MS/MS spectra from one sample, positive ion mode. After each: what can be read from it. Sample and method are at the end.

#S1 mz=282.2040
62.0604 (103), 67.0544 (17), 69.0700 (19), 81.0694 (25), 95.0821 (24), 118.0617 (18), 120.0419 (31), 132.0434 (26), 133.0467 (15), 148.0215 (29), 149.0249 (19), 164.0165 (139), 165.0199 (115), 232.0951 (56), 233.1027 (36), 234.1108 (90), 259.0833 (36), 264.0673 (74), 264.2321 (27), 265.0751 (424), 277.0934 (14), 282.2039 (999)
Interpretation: Small ions: 81.0694 C6H9+. tR 11.3 min.

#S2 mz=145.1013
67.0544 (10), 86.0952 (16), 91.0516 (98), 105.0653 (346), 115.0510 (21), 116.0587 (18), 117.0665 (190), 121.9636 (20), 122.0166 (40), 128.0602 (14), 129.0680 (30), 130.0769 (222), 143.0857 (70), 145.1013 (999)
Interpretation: Composition C11H13+; not identified further. Another ion of the same compound would help confirm this. tR 11.3 min.

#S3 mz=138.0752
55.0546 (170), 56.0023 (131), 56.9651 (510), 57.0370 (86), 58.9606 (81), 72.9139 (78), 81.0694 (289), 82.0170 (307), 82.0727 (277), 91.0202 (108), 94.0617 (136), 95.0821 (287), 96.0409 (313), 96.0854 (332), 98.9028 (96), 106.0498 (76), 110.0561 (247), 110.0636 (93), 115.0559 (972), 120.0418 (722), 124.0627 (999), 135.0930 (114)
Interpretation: Small ions: 106.0498 C3H8NO3+. tR 11.4 min.

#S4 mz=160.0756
53.0390 (31, C4H5+ (loss of C6H5NO)), 55.9348 (17), 56.9652 (46), 72.0809 (49), 95.0456 (14), 105.0653 (17), 113.9604 (16), 114.0480 (13), 115.0509 (65), 115.0558 (18), 117.0539 (74), 118.0617 (142), 124.0627 (33), 128.0470 (64), 130.0642 (18), 131.0720 (13), 132.0435 (84, C8H6NO+ (loss of C2H4)), 132.0799 (513, C9H10N+ (loss of CO)), 137.0542 (72), 142.0652 (121, C10H8N+ (loss of H2O)), 142.9963 (16), 160.0757 (999, C10H10NO+ (precursor))
Interpretation: Tentative composition C10H10NO+. Possibly formed in the source. tR 11.5 min.

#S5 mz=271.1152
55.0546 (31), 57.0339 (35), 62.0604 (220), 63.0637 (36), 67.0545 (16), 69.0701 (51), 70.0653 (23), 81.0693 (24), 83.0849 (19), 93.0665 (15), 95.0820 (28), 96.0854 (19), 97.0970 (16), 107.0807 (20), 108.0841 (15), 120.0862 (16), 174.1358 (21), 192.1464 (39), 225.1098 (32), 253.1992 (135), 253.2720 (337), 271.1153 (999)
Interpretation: Small ions: 107.0807 C3H11N2O2+, 83.0849 C6H11+, 81.0693 C6H9+, 70.0653 C4H8N+, 69.0701 C5H9+. tR 11.6 min.

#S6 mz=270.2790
55.0546 (82, C4H7+), 57.0339 (100, C3H5O+), 62.0604 (563, C2H8NO+), 67.0545 (80, C5H7+), 69.0701 (146, C5H9+), 70.0653 (72, C4H8N+), 81.0694 (98, C6H9+ (loss of C11H27NO)), 83.0850 (68, C6H11+ (loss of C11H25NO)), 93.0665 (50), 95.0821 (126), 97.0970 (52), 107.0808 (85), 109.0973 (69), 119.0830 (52), 133.1002 (48), 135.1159 (70, C10H15+ (loss of C7H21NO)), 137.0961 (49), 173.1325 (53), 191.1430 (132), 252.1958 (314), 252.2686 (999, C17H34N+ (loss of H2O)), 270.2791 (224, C17H36NO+ (precursor))
Interpretation: Likely formula C17H35NO ([M+H]+, ion C17H36NO+). tR 11.6 min.

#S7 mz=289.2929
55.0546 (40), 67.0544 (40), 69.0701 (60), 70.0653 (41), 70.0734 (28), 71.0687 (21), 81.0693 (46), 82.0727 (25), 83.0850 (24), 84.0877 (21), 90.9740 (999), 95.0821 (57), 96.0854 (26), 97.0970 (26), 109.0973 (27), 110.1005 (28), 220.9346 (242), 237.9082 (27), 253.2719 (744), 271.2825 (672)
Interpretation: Mass differences fit H2O to 271.2825, 2 H2O to 253.2719. Small ions: 69.0701 C5H9+. tR 11.6 min.

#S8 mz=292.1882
85.0272 (16, C4H5O2+), 130.0642 (270, C9H8N+ (loss of C6H19NaO3)), 160.0391 (7), 200.0818 (27), 260.1029 (167), 292.1882 (999, C15H27NNaO3+ (precursor))
Interpretation: A weak lead: NAE 13:2;O, C15H27NO3, [M+Na]+. Another ion of the same compound would help confirm this. tR 11.6 min.

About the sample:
Species: Caenorhabditis elegans
Acquired on: Q Exactive HF
Study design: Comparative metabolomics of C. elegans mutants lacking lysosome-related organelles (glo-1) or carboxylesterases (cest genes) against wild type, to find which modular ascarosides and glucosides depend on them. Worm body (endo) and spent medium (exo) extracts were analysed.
Run details: genotype: cest-33 mutant; method: positive ion mode; material: spent medium (exo-metabolome)
Study: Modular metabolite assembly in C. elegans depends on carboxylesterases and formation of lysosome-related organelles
